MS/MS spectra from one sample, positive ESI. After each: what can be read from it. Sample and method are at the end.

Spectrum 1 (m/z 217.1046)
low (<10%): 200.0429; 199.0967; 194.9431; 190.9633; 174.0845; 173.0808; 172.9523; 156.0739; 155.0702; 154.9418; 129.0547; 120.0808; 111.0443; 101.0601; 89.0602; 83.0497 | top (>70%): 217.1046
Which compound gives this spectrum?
Tentative composition C9H14N4NaO+. A better scan would help confirm this. Observed at 0.6 min.

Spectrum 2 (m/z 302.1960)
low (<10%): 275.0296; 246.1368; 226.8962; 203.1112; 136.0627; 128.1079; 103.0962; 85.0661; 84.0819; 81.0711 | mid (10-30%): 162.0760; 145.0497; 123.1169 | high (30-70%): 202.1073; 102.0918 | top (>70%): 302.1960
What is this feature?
[M+H]+ of C15H27NO5; best candidate, uncertain: CC1(C)CC(O)CC(C)(C)N1CCOC(=O)CCC(=O)O. Confidence 0.52. Observed at 0.6 min.
Peak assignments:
81.0711 = C6H9+
85.0661 = C5H9O+
102.0918 = C5H12NO+
123.1169 = C9H15+ loss of C6H13NO5
145.0497 = C6H9O4+ loss of C9H19NO
162.0760 = C6H12NO4+ loss of C9H16O
202.1073 = C9H16NO4+ loss of C6H12O
302.1960 = C15H28NO5+ (precursor)
Ranked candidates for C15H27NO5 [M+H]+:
CC1(C)CC(O)CC(C)(C)N1CCOC(=O)CCC(=O)O 0.52
not listed 0.48

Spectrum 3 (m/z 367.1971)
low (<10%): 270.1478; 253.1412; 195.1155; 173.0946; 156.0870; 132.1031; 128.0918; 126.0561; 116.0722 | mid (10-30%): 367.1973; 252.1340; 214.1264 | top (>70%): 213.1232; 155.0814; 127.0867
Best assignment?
[M+H]+ of C17H26N4O5; probably NCC(=O)N1CCCC1C(=O)N1CCCC1C(=O)N1CCCC1C(=O)O or a near isomer. Confidence 0.74. Observed at 0.5 min.
Peak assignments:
116.0722 = C5H10NO2+
126.0561 = C6H8NO2+
127.0867 = C6H11N2O+
213.1232 = C10H17N2O3+ loss of C7H10N2O2
252.1340 = C12H18N3O3+ loss of C5H9NO2
270.1478 = C12H20N3O4+ loss of C5H7NO
367.1973 = C17H27N4O5+ (precursor)
Ranked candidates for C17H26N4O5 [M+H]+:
NCC(=O)N1CCCC1C(=O)N1CCCC1C(=O)N1CCCC1C(=O)O 0.74
not listed 0.26

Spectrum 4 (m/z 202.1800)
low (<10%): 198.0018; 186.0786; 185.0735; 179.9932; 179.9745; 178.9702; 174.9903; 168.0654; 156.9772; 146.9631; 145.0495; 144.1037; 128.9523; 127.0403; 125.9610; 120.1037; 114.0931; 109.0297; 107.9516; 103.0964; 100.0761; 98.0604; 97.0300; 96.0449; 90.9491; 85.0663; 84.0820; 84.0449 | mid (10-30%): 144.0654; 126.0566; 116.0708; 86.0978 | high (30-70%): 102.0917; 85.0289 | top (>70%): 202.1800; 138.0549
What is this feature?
Tentative composition C11H24NO2+. Observed at 0.4 min.

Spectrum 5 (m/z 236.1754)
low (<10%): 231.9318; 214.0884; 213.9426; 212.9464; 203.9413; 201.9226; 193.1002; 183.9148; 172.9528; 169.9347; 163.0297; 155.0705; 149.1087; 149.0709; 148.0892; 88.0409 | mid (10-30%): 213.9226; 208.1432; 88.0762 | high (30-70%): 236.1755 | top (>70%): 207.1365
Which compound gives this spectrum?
Losses from the precursor: C2H4 to 208.1432. Fragments with one fitting formula: 88.0762 C4H10NO+. Formula candidates: C13H22N3O+, score 0.16. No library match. Observed at 0.6 min.

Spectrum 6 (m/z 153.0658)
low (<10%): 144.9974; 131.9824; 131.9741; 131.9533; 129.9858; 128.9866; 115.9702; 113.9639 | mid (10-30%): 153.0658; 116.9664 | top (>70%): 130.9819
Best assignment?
Ion C7H9N2O2+, likely [M+H]+ of C7H8N2O2; structure open. Much of the strong signal is not assigned to this ion. Observed at 0.5 min.

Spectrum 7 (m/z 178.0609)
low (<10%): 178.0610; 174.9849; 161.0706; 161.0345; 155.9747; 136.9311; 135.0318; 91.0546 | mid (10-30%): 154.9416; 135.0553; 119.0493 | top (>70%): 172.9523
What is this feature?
Ion formula C8H8N3O2+; adduct and structure open. Much of the strong signal is not assigned to this ion. Observed at 0.6 min.

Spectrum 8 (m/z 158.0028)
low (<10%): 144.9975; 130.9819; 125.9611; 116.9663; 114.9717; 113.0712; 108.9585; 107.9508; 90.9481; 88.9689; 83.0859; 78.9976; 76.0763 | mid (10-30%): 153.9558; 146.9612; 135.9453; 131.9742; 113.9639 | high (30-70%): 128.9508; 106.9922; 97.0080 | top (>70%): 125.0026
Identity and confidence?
Likely inorganic or metal-containing ion. A better scan would help confirm this. Confidence 0.78. Observed at 0.5 min.

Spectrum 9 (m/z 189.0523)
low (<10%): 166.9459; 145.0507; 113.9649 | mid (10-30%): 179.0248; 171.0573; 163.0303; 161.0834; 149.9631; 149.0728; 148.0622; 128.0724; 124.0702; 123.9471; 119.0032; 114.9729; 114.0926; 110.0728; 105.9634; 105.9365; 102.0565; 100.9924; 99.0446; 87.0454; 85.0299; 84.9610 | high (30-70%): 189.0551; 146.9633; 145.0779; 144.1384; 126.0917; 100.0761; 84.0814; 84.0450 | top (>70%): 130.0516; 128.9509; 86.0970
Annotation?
Fragments with one fitting formula: 102.0565 C4H8NO2+, 87.0454 C4H7O2+, 85.0299 C4H5O2+, 84.0450 C4H6NO+. Possible markers: 84.0450 (glutamate or glutamine fragment). No formula scored well. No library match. Observed at 0.5 min.

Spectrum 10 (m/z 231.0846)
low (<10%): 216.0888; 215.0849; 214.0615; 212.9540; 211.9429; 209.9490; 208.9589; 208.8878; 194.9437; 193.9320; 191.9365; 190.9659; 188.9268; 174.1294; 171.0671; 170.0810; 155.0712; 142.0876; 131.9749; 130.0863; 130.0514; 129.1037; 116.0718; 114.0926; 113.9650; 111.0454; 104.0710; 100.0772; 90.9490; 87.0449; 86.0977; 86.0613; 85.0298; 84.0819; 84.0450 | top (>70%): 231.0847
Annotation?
Tentative composition C9H12N4NaO2+. This ion alone may not settle the call. Observed at 0.5 min.

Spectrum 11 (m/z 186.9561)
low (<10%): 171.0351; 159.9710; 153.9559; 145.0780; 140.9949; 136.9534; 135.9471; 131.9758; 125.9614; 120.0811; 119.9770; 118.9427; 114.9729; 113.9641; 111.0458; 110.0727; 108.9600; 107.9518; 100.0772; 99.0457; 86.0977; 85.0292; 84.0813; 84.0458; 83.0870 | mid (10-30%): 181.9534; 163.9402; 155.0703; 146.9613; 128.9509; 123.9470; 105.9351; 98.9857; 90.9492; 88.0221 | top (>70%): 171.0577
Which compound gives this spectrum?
Likely inorganic or metal-containing ion. Confidence 0.80. Observed at 0.6 min.

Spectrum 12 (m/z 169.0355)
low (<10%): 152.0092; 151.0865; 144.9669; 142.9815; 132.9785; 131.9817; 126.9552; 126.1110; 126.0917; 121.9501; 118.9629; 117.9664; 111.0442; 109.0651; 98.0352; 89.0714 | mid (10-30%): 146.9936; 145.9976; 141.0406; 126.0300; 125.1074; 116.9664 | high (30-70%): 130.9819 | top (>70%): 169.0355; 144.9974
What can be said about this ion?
Ion formula C5H5N4O3+; adduct and structure open. Much of the strong signal is not assigned to this ion. Observed at 0.5 min.

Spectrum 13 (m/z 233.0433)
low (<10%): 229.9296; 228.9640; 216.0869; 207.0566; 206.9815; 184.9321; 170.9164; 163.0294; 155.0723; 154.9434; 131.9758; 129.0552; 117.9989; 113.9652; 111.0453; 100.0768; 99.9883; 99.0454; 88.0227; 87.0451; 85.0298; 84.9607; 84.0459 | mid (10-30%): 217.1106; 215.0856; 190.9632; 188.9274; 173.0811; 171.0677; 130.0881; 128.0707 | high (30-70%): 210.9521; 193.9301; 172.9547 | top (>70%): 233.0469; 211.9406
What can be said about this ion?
Likely inorganic or metal-containing ion. A better scan would help confirm this. Confidence 0.78. Observed at 0.5 min.

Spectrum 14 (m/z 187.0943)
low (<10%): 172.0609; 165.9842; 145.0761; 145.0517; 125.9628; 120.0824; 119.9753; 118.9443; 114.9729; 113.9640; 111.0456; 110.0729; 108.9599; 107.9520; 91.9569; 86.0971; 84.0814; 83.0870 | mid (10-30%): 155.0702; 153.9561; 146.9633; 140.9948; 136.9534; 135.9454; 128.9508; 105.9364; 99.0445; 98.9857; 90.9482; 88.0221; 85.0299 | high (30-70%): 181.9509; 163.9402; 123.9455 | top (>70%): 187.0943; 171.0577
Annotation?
Likely inorganic or metal-containing ion. A better scan would help confirm this. Confidence 0.78. Observed at 0.6 min.

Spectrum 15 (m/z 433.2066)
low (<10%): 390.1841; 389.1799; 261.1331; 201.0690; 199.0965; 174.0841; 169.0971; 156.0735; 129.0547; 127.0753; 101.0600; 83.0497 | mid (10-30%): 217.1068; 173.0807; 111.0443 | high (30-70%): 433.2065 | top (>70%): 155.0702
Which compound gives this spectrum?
[M+H]+ of C20H32O10; best candidate, uncertain: 1,4,7,14,17,20-hexaoxacyclohexacosane-8,13,21,26-tetrone, O=C1CCCCC(=O)OCCOCCOC(=O)CCCCC(=O)OCCOCCO1. Confidence 0.67. Observed at 0.5 min.
Peak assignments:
83.0497 = C5H7O+
111.0443 = C6H7O2+
127.0753 = C7H11O2+
129.0547 = C6H9O3+
173.0807 = C8H13O4+
217.1068 = C10H17O5+
389.1799 = C18H29O9+ loss of C2H4O
433.2065 = C20H33O10+ (precursor)
Ranked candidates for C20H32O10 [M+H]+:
1,4,7,14,17,20-hexaoxacyclohexacosane-8,13,21,26-tetrone, O=C1CCCCC(=O)OCCOCCOC(=O)CCCCC(=O)OCCOCCO1 0.67
not listed 0.33

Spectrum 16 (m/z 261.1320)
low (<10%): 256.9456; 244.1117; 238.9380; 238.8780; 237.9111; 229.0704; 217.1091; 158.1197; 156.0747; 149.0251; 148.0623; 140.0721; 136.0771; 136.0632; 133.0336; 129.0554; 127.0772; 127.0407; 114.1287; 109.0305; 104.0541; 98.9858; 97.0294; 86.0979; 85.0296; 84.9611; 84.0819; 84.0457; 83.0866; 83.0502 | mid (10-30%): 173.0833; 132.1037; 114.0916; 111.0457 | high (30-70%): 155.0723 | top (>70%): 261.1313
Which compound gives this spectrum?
Fragments with one fitting formula: 158.1197 C8H16NO2+, 132.1037 C6H14NO2+, 86.0979 C5H12N+, 85.0296 C4H5O2+. No formula scored well. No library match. Observed at 0.6 min.

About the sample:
Sample origin: Homo sapiens
Instrument: Q Exactive
Study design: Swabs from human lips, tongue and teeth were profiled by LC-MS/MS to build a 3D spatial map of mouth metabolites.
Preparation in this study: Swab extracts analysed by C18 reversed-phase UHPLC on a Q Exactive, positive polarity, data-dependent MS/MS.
Method: C18 RP-UHPLC, Q Exactive, positive mode
Material: mouth swab
Dataset: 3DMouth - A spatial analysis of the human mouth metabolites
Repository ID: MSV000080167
